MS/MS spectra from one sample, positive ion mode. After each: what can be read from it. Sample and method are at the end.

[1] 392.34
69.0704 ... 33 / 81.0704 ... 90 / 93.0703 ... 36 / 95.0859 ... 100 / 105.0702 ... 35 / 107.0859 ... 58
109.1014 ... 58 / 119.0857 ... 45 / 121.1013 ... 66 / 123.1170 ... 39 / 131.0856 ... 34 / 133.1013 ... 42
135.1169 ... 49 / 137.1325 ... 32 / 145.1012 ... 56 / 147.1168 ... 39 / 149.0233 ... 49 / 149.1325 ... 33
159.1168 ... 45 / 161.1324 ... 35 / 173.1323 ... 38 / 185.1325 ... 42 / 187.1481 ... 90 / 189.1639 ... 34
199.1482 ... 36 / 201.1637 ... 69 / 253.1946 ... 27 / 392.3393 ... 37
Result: Small ions: 173.1323 C13H17+, 161.1324 C12H17+, 149.1325 C11H17+, 137.1325 C10H17+, 131.0856 C10H11+, 119.0857 C9H11+, 109.1014 C8H13+, 107.0859 C8H11+, 105.0702 C8H9+, 95.0859 C7H11+, 93.0703 C7H9+, 81.0704 C6H9+, 69.0704 C5H9+. Formula: undetermined. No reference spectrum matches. Retention 5.9 min.

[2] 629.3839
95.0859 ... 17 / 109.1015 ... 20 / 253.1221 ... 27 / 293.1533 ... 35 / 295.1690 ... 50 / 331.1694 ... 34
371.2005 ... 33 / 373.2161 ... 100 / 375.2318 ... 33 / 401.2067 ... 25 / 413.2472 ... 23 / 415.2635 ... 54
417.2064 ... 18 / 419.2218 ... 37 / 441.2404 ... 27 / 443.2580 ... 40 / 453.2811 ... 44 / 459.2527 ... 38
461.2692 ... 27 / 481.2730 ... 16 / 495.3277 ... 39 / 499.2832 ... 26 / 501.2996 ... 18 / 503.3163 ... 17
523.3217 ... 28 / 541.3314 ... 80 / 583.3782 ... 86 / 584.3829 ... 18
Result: Small ions: 109.1015 C8H13+, 95.0859 C7H11+. Formula: undetermined. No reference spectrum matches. Retention 5.9 min.

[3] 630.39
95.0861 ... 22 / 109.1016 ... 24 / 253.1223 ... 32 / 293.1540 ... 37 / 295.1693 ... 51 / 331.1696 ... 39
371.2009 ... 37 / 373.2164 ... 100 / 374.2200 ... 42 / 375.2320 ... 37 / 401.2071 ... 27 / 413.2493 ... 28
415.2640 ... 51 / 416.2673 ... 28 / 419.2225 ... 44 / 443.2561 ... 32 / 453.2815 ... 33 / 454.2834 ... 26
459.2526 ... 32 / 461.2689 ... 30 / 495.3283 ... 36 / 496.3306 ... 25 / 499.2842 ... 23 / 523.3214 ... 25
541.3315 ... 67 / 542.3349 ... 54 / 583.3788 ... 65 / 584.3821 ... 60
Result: Tentative composition C40H53O6+. The selected precursor is its M+1 isotope peak. Retention 6.0 min.

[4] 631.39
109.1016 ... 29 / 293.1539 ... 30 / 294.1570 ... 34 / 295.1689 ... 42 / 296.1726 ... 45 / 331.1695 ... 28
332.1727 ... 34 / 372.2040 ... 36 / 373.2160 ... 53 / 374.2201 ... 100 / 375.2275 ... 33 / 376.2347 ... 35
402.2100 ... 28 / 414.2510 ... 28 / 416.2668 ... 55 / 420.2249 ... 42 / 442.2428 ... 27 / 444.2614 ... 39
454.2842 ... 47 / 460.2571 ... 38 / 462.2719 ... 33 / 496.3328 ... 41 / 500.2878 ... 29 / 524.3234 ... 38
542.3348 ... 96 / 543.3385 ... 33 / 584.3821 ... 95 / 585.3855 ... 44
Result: Tentative composition C40H53O6+. The selected precursor is its M+2 isotope peak. Retention 6.0 min.

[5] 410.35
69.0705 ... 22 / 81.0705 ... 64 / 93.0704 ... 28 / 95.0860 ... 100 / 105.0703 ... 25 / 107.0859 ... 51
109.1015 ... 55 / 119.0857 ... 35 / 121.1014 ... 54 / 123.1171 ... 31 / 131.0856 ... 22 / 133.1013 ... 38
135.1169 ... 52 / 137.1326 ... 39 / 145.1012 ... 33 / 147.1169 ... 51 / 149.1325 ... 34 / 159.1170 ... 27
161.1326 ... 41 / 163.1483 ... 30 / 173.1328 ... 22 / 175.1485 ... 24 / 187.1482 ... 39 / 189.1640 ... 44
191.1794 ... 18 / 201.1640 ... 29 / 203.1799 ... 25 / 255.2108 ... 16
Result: The ion is C29H45O+. The selected precursor is its M+1 isotope peak. Retention 6.0 min.

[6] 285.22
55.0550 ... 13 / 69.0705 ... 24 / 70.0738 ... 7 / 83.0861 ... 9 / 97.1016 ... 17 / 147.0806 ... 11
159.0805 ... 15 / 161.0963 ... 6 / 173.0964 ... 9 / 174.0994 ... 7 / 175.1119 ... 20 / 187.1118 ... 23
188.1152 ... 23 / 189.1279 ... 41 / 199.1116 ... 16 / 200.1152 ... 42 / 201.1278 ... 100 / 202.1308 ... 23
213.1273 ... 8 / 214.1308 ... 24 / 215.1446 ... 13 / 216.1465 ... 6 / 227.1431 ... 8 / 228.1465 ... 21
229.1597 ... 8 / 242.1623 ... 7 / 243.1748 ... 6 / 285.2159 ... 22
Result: Small ions: 97.1016 C7H13+, 83.0861 C6H11+, 69.0705 C5H9+, 55.0550 C4H7+. Formula: undetermined. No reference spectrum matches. Retention 6.0 min.

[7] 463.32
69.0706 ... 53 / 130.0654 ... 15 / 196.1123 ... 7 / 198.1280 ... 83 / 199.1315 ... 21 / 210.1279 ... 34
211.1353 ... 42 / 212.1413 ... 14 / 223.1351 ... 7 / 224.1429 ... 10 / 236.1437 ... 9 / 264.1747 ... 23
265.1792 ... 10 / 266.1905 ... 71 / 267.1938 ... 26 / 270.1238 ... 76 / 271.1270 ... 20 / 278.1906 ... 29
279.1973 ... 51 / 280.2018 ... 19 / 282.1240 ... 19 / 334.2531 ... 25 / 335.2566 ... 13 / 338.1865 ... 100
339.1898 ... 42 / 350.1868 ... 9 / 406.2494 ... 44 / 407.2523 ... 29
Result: Small ions: 130.0654 C9H8N+, 69.0706 C5H9+. Formula: undetermined. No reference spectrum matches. Retention 6.1 min.

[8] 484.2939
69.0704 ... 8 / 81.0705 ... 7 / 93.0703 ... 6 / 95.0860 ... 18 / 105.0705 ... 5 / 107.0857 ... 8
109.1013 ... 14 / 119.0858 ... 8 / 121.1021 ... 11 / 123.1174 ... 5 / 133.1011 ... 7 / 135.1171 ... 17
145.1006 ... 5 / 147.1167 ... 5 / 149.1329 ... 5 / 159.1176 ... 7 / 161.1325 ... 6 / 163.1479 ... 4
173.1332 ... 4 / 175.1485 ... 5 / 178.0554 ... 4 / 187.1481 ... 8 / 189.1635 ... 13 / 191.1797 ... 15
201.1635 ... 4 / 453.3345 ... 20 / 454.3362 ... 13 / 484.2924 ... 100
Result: Small ions: 173.1332 C13H17+, 163.1479 C12H19+, 161.1325 C12H17+, 149.1329 C11H17+, 119.0858 C9H11+, 109.1013 C8H13+, 107.0857 C8H11+, 105.0705 C8H9+, 95.0860 C7H11+, 93.0703 C7H9+, 81.0705 C6H9+, 69.0704 C5H9+. Formula: undetermined. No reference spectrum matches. Retention 6.1 min.

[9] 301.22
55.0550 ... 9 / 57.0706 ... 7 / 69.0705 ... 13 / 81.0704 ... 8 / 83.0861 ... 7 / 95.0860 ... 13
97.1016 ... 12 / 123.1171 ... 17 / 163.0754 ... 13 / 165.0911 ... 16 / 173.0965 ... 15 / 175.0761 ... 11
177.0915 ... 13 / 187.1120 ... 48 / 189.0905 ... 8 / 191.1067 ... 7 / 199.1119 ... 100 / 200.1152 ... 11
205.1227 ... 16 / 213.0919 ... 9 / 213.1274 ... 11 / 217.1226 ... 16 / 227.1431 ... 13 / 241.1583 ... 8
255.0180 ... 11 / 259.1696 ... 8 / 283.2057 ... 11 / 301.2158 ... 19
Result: Small ions: 97.1016 C7H13+, 95.0860 C7H11+, 83.0861 C6H11+, 81.0704 C6H9+, 69.0705 C5H9+, 57.0706 C4H9+, 55.0550 C4H7+. Formula: undetermined. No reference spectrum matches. Retention 6.1 min.

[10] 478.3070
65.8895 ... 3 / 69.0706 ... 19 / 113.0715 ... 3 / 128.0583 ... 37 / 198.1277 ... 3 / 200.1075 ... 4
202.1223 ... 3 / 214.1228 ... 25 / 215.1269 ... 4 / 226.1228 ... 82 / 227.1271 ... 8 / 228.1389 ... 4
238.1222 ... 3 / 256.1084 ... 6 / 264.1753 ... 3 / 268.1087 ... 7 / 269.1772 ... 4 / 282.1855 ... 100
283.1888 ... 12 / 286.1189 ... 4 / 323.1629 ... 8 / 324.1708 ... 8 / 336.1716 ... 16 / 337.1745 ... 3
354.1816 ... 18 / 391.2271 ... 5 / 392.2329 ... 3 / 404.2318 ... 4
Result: Small ions: 69.0706 C5H9+. Formula: undetermined. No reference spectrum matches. Retention 6.1 min.

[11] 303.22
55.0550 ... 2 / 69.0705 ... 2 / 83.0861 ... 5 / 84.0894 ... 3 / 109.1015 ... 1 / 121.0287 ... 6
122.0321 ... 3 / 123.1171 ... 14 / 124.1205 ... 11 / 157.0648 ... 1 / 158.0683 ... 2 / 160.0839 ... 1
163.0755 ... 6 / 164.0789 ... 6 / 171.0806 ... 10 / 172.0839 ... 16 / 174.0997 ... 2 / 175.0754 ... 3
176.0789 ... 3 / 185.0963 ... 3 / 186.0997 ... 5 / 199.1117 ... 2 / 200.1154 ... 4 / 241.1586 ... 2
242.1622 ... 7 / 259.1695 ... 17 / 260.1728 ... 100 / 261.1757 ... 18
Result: Small ions: 83.0861 C6H11+. Formula: undetermined. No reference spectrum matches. Retention 6.2 min.

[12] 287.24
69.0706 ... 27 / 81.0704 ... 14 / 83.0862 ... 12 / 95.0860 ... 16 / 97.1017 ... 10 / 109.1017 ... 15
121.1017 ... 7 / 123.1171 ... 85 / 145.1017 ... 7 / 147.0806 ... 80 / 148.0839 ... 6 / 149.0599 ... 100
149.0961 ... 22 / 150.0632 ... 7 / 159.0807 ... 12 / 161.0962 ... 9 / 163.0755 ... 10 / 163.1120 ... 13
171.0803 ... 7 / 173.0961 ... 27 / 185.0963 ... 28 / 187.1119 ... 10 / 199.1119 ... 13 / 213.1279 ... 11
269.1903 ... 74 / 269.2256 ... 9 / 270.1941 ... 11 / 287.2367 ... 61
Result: Small ions: 97.1017 C7H13+, 83.0862 C6H11+, 81.0704 C6H9+, 69.0706 C5H9+. Formula: undetermined. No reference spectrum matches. Retention 6.2 min.

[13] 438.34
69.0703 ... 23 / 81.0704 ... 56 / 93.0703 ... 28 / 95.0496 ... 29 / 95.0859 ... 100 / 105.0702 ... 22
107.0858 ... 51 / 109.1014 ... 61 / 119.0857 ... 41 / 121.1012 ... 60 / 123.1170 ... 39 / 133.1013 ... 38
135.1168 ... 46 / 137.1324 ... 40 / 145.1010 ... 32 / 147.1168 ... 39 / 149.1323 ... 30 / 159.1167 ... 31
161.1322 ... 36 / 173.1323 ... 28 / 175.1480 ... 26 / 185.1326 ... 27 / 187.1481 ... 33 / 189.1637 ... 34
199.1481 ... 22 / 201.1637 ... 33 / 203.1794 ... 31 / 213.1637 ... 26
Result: Small ions: 173.1323 C13H17+, 161.1322 C12H17+, 149.1323 C11H17+, 137.1324 C10H17+, 119.0857 C9H11+, 109.1014 C8H13+, 107.0858 C8H11+, 105.0702 C8H9+, 95.0859 C7H11+, 95.0496 C6H7O+, 93.0703 C7H9+, 81.0704 C6H9+, 69.0703 C5H9+. Formula: undetermined. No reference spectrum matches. Retention 6.2 min.

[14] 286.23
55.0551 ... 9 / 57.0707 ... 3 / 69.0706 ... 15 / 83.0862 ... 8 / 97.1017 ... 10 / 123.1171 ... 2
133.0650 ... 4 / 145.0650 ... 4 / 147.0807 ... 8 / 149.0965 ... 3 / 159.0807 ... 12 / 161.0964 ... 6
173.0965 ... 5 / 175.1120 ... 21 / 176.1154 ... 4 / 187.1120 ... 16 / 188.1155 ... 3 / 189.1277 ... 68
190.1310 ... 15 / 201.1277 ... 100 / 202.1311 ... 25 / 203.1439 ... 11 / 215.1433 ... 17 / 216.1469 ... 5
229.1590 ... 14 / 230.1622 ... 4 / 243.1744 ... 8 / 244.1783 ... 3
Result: Small ions: 97.1017 C7H13+, 83.0862 C6H11+, 69.0706 C5H9+, 55.0551 C4H7+. Formula: undetermined. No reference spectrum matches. Retention 6.3 min.

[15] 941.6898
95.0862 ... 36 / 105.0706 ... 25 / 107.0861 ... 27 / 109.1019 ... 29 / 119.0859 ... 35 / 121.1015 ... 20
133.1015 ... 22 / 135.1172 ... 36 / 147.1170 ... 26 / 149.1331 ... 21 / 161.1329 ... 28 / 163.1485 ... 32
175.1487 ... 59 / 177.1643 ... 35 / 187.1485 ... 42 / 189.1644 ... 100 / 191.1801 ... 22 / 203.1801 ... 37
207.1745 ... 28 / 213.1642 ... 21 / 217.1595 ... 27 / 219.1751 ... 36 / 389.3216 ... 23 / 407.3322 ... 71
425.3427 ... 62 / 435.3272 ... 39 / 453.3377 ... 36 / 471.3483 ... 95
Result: Possibly a dimer of the ion at 471.3483. Small ions: 163.1485 C12H19+, 161.1329 C12H17+, 149.1331 C11H17+, 119.0859 C9H11+, 109.1019 C8H13+, 107.0861 C8H11+, 105.0706 C8H9+, 95.0862 C7H11+. Formula: undetermined. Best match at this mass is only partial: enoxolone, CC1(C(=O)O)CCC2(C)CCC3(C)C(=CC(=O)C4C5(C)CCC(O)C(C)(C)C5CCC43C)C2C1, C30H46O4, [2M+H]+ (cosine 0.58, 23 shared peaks). Retention 6.4 min.

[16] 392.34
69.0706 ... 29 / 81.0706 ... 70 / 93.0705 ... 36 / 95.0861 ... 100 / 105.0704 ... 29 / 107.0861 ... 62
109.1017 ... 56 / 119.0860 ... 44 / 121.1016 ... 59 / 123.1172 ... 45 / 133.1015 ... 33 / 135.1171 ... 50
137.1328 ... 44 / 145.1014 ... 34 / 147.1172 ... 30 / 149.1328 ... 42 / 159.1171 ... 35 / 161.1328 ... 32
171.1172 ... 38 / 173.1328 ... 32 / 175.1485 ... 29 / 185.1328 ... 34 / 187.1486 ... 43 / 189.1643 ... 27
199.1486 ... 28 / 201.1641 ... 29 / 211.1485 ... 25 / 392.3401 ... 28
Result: Small ions: 173.1328 C13H17+, 171.1172 C13H15+, 161.1328 C12H17+, 149.1328 C11H17+, 137.1328 C10H17+, 119.0860 C9H11+, 109.1017 C8H13+, 107.0861 C8H11+, 105.0704 C8H9+, 95.0861 C7H11+, 93.0705 C7H9+, 81.0706 C6H9+, 69.0706 C5H9+. Formula: undetermined. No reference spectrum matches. Retention 6.4 min.

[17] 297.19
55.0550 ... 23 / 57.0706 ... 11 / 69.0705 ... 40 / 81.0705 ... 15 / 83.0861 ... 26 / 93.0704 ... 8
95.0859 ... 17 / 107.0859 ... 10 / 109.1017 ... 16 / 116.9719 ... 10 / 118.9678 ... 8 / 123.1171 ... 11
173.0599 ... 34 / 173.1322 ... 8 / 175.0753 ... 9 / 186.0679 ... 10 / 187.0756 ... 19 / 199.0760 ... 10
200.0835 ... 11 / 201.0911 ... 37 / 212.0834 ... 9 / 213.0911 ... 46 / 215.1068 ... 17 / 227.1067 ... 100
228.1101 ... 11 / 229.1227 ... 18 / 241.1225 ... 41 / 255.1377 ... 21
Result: Small ions: 109.1017 C8H13+, 107.0859 C8H11+, 95.0859 C7H11+, 93.0704 C7H9+, 83.0861 C6H11+, 81.0705 C6H9+, 69.0705 C5H9+, 57.0706 C4H9+, 55.0550 C4H7+. Formula: undetermined. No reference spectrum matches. Retention 6.4 min.

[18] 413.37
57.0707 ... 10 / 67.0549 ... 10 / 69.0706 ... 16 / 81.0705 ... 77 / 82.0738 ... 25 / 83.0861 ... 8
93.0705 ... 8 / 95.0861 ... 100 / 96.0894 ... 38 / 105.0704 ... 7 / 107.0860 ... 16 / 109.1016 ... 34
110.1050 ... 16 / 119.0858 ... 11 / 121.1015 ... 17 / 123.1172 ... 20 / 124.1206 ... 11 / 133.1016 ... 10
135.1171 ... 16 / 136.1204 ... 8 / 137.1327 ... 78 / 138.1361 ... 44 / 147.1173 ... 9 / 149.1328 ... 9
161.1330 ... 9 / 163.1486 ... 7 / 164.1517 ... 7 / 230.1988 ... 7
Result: Small ions: 163.1486 C12H19+, 161.1330 C12H17+, 149.1328 C11H17+, 137.1327 C10H17+, 119.0858 C9H11+, 109.1016 C8H13+, 107.0860 C8H11+, 105.0704 C8H9+, 95.0861 C7H11+, 93.0705 C7H9+, 83.0861 C6H11+, 81.0705 C6H9+, 69.0706 C5H9+, 67.0549 C5H7+, 57.0707 C4H9+. Formula: undetermined. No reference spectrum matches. Retention 6.5 min.

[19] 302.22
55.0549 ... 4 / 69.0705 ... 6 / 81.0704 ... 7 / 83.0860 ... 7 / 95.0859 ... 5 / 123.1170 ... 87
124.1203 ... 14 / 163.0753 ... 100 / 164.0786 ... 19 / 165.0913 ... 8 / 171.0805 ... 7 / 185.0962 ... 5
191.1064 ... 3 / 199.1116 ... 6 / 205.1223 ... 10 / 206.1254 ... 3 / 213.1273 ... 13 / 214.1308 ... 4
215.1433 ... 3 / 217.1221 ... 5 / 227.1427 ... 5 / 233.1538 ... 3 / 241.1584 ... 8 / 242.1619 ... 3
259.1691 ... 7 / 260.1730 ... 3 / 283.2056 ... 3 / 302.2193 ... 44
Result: Tentative composition C20H29O2+. The selected precursor is its M+1 isotope peak. Retention 6.5 min.

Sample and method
Species: Euphorbiaceae
Acquired on: Q-Exactive Plus
Preparation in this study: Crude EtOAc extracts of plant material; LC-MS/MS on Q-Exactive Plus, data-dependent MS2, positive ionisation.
Method: Q-Exactive Plus, ddMS2, positive mode
Extract: ethyl acetate
Material: plant crude extract
Setting: New Caledonia
Project: New Caledonian Euphorbiaceae part2
